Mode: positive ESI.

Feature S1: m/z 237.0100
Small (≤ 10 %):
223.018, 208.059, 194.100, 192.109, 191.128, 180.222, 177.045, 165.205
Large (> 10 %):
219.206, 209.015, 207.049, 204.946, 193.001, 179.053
Likely inorganic or metal-containing ion. This scan alone may not settle the call. It comes off at 722 s.

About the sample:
Source: Homo sapiens
Mass spectrometer: LTQ Orbitrap Velos (Thermo Scientific)
Study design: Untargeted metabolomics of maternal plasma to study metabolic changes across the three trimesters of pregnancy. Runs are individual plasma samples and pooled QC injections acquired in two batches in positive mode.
Sample: material: maternal plasma
Data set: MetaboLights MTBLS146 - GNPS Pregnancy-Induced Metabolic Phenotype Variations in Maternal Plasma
